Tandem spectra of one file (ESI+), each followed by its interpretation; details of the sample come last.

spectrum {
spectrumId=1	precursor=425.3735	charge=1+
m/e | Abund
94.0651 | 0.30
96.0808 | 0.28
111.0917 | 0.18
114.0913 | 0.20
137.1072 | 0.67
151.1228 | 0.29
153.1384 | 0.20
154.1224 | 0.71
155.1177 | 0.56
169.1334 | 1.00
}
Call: Low-mass fragments fit 153.1384 C9H17N2+, 151.1228 C9H15N2+, 137.1072 C8H13N2+, 111.0917 C6H11N2+, 96.0808 C6H10N+, 94.0651 C6H8N+. Ranked ion formulas (unconfirmed): C25H49N2O3+ (93% of fragment height). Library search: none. RT = 39.2 min

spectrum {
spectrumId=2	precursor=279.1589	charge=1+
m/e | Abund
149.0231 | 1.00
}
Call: [M+H]+ of C16H22O4; a weak lead is Dibutyl phthalate, CCCCOC(=O)c1ccccc1C(=O)OCCCC or something close to it. Likely class: Benzene and substituted derivatives. Estimated probability 0.52. RT = 39.8 min.
Peak formulas, by exact mass: m/z 149.0231 C8H5O3+
Structure candidates for C16H22O4 [M+H]+, most likely first: Dibutyl phthalate, CCCCOC(=O)c1ccccc1C(=O)OCCCC: 0.52; Diisobutyl phthalate, CC(C)COC(=O)c1ccccc1C(=O)OCC(C)C: 0.07; MEHP, CCCCC(CC)COC(=O)c1ccccc1C(=O)O: 0.05; something else: 0.36

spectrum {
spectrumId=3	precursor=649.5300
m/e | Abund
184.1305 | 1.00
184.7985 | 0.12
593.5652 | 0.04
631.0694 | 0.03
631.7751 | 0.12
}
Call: Best ion formula, uncertain: C35H74N2O6P+. A better scan would help confirm this. Some main peaks are unassigned, so the spectrum may be mixed. RT = 40.9 min

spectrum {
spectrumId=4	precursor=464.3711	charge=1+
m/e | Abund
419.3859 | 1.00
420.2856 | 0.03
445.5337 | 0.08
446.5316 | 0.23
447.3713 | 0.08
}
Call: Best ion formula, uncertain: C28H50NO4+. A better scan would help confirm this. Some main peaks are unassigned, so the spectrum may be mixed. RT = 41.0 min

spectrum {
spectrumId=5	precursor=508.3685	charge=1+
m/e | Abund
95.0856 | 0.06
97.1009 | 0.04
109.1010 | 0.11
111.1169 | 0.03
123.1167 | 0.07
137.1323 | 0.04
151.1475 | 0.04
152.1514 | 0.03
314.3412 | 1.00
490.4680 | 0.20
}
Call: Low-mass fragments fit 123.1167 C9H15+, 109.1010 C8H13+, 95.0856 C7H11+. No confident formula. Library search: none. RT = 41.7 min

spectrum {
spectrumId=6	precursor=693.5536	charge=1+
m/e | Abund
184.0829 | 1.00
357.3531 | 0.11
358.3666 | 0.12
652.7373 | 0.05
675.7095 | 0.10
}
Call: Ranked ion formulas (unconfirmed): C44H73N2O4+ (61% of fragment height). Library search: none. RT = 42.1 min

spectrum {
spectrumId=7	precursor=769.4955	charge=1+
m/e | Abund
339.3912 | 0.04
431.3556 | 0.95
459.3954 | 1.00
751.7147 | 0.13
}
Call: Best ion formula, uncertain: C40H75NaO10P+. Another ion of the same compound would help confirm this. RT = 43.5 min

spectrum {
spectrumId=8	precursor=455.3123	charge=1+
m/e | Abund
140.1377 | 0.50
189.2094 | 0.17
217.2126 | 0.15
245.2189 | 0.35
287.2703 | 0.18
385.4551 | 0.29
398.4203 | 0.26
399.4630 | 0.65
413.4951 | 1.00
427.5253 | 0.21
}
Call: Best ion formula, uncertain: C27H44NaO4+. Another ion of the same compound would help confirm this. RT = 43.6 min

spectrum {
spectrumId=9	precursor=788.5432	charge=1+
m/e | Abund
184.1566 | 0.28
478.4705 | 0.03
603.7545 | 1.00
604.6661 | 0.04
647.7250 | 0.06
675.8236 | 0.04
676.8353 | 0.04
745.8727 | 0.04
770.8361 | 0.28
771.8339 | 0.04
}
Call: Best ion formula, uncertain: C42H79NO10P+. Some main peaks are unassigned, so the spectrum may be mixed. RT = 43.9 min

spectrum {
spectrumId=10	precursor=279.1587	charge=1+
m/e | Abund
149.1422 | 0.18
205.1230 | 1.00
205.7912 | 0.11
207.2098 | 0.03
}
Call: Likely formula C16H22O4 ([M+H]+, ion C16H23O4+). Estimated probability 0.74. RT = 44.1 min.
Peak formulas, by exact mass: m/z 205.1230 C13H17O2+ (loss of C3H6O2)

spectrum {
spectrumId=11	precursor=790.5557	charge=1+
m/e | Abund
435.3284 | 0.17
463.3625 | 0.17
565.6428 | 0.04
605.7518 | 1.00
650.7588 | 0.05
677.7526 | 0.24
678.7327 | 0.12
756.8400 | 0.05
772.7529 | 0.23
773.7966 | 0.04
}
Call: Best ion formula, uncertain: C42H81NO10P+. Some main peaks are unassigned, so the spectrum may be mixed. RT = 44.2 min

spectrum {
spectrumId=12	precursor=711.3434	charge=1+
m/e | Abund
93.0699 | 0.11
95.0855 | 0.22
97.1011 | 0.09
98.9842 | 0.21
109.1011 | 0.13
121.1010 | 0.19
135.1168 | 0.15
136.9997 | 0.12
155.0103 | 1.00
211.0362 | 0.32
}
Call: Low-mass fragments fit 135.1168 C10H15+, 121.1010 C9H13+, 109.1011 C8H13+, 97.1011 C7H13+, 95.0855 C7H11+, 93.0699 C7H9+. No confident formula. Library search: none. RT = 44.3 min

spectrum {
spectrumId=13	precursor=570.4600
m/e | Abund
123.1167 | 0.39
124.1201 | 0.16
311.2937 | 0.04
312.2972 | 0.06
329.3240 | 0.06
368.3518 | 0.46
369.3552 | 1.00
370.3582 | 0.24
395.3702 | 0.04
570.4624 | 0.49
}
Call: Best ion formula, uncertain: C33H62NO6+. The selected precursor is its M+2 isotope peak. RT = 44.6 min

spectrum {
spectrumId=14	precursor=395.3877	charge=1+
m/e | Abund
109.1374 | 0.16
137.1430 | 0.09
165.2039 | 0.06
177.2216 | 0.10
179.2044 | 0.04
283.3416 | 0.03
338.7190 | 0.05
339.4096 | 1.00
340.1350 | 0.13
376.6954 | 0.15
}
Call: The ion is C26H51O2+. A better scan would help confirm this. Some main peaks are unassigned, so the spectrum may be mixed. RT = 45.0 min

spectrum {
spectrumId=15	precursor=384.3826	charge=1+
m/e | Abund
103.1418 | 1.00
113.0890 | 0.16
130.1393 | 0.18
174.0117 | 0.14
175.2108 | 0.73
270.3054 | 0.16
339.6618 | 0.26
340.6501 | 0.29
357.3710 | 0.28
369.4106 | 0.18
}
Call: The ion is C24H50NO2+. Some main peaks are unassigned, so the spectrum may be mixed. RT = 45.1 min

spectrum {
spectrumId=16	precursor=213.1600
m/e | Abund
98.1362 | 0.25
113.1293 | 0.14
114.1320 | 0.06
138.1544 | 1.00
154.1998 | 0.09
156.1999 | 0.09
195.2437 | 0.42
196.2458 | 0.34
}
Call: The ion is C11H21N2O2+. A better scan would help confirm this. Some main peaks are unassigned, so the spectrum may be mixed. RT = 45.5 min

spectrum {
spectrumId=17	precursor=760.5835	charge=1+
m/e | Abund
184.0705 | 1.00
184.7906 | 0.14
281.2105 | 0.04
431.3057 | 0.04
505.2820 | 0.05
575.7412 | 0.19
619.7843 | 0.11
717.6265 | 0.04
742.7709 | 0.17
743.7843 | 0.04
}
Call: The ion is C42H83NO8P+. RT = 45.6 min

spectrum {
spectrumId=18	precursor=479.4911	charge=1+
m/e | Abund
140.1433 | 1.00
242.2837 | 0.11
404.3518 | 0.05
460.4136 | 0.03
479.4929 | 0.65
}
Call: Low-mass fragments fit 140.1433 C9H18N+. Ranked ion formulas (unconfirmed): C31H63N2O+ (56% of fragment height). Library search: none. RT = 45.7 min

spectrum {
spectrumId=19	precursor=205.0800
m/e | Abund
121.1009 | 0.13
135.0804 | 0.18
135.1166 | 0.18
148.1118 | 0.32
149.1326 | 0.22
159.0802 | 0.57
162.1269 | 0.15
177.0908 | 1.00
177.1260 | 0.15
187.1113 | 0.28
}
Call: No confident formula. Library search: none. RT = 45.8 min

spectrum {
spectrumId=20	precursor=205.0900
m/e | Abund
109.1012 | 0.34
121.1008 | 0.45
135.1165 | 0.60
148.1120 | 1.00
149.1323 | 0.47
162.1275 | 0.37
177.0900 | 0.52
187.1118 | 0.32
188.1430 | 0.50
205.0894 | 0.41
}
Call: Low-mass fragments fit 109.1012 C8H13+. No confident formula. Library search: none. RT = 46.8 min

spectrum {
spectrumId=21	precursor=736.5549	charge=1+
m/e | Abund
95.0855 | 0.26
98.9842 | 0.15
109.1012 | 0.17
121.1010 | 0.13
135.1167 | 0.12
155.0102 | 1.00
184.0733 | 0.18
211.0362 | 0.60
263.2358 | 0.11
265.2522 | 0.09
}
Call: Low-mass fragments fit 135.1167 C10H15+, 121.1010 C9H13+, 109.1012 C8H13+, 95.0855 C7H11+. No confident formula. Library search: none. RT = 46.9 min

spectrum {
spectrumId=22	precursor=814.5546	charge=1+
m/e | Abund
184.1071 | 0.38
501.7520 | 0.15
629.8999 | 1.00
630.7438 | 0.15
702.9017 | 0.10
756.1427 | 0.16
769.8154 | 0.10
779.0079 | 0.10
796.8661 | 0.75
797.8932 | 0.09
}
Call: Best ion formula, uncertain: C44H81NO10P+. Another ion of the same compound would help confirm this. Some main peaks are unassigned, so the spectrum may be mixed. RT = 47.2 min

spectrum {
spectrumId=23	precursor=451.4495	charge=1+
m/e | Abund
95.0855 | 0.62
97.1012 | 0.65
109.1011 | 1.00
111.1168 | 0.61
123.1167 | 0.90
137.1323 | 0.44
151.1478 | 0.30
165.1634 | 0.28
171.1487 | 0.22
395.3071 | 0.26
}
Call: Low-mass fragments fit 165.1634 C12H21+, 151.1478 C11H19+, 137.1323 C10H17+, 123.1167 C9H15+, 111.1168 C8H15+, 109.1011 C8H13+, 97.1012 C7H13+, 95.0855 C7H11+. No confident formula. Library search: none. RT = 47.6 min

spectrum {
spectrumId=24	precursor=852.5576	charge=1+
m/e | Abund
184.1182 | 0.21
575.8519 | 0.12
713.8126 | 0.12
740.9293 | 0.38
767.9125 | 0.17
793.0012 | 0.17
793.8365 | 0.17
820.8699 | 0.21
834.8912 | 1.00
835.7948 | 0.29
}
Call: Best ion formula, uncertain: C43H83NO13P+. Some main peaks are unassigned, so the spectrum may be mixed. RT = 47.7 min

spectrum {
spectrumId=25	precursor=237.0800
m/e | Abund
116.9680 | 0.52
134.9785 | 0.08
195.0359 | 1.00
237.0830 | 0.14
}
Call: Reads as calcium adduct ion (CaC8H21O3S+). Estimated probability 0.93. RT = 47.7 min

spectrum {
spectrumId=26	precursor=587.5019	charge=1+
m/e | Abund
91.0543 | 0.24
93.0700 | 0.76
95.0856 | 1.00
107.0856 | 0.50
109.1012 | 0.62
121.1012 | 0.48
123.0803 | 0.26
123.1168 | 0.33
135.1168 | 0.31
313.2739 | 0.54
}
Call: Best ion formula, uncertain: C38H67O4+. RT = 47.8 min.
Peak formulas, by exact mass: m/z 313.2739 C19H37O3+; m/z 135.1168 C10H15+; m/z 123.1168 C9H15+; m/z 123.0803 C8H11O+; m/z 121.1012 C9H13+; m/z 109.1012 C8H13+; m/z 107.0856 C8H11+; m/z 95.0856 C7H11+; m/z 93.0700 C7H9+; m/z 91.0543 C7H7+

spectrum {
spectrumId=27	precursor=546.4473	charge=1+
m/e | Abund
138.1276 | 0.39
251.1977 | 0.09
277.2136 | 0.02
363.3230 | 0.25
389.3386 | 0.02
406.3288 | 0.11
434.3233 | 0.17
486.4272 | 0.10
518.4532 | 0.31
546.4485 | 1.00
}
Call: Mass differences fit CO to 518.4532, C2H4O2 to 486.4272. Low-mass fragments fit 138.1276 C9H16N+. No confident formula. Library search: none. RT = 48.0 min

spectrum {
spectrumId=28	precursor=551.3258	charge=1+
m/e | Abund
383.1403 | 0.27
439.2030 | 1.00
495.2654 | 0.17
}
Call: [M+H]+ of C34H47O4P; a weak lead is bis(2,4-ditert-butylphenyl) phenyl phosphate, CC(C)(C)c1ccc(OP(=O)(Oc2ccccc2)Oc2ccc(C(C)(C)C)cc2C(C)(C)C)c(C(C)(C)C)c1 or something close to it. Estimated probability 0.52. RT = 48.4 min.
Peak formulas, by exact mass: m/z 495.2654 C30H40O4P+ (loss of C4H8); m/z 439.2030 C26H32O4P+; m/z 383.1403 C22H24O4P+
Structure candidates for C34H47O4P [M+H]+, most likely first: bis(2,4-ditert-butylphenyl) phenyl phosphate, CC(C)(C)c1ccc(OP(=O)(Oc2ccccc2)Oc2ccc(C(C)(C)C)cc2C(C)(C)C)c(C(C)(C)C)c1: 0.34; something else: 0.66

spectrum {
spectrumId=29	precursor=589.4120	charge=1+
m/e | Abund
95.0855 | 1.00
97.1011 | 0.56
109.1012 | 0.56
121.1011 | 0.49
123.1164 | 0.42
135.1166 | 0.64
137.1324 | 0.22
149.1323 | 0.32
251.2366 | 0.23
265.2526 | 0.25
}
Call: Low-mass fragments fit 149.1323 C11H17+, 137.1324 C10H17+, 135.1166 C10H15+, 123.1164 C9H15+, 121.1011 C9H13+, 109.1012 C8H13+, 97.1011 C7H13+, 95.0855 C7H11+. Ranked ion formulas (unconfirmed): C32H61O7S+ (97% of fragment height); C35H57O7+ (97% of fragment height). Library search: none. RT = 48.9 min

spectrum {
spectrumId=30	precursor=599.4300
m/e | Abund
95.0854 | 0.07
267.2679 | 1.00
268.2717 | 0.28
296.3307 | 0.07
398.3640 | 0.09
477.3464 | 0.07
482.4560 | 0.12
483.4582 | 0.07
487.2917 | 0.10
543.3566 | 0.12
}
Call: Low-mass fragments fit 95.0854 C7H11+. No confident formula. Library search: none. RT = 49.3 min

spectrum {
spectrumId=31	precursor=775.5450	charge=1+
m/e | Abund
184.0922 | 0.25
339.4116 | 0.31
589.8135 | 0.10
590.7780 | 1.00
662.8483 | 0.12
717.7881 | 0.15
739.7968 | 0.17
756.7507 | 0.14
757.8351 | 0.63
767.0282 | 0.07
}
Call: Best ion formula, uncertain: C42H80O10P+. Another ion of the same compound would help confirm this. Some main peaks are unassigned, so the spectrum may be mixed. RT = 50.0 min

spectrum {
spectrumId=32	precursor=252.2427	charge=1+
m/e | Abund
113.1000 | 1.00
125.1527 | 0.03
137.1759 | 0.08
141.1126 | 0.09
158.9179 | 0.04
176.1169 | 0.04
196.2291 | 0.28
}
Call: The ion is C15H30N3+. A better scan would help confirm this. Some main peaks are unassigned, so the spectrum may be mixed. RT = 51.8 min

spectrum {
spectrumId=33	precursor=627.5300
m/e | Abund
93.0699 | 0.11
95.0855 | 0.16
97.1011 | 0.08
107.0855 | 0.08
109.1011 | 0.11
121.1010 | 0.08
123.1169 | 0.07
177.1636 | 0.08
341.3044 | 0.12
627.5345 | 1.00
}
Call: Low-mass fragments fit 123.1169 C9H15+, 121.1010 C9H13+, 109.1011 C8H13+, 107.0855 C8H11+, 97.1011 C7H13+, 95.0855 C7H11+, 93.0699 C7H9+. Ranked ion formulas (unconfirmed): C41H71O4+ (91% of fragment height). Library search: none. RT = 51.8 min

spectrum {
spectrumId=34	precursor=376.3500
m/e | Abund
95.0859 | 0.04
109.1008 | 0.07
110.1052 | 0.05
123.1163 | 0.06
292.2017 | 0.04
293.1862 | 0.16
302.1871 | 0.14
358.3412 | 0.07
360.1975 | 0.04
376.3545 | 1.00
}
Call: Mass differences fit H2O to 358.3412. Low-mass fragments fit 123.1163 C9H15+, 109.1008 C8H13+, 95.0859 C7H11+. No confident formula. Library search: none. RT = 52.7 min

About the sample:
Sample origin: Homo sapiens
MS platform: LTQ Orbitrap Velos
Sample: material: primary human airway epithelial cells; method: lipidomics LC-MS/MS positive mode, HSS T3 column, LTQ Orbitrap Velos; treatment: mock infection; time: 24 h
Title: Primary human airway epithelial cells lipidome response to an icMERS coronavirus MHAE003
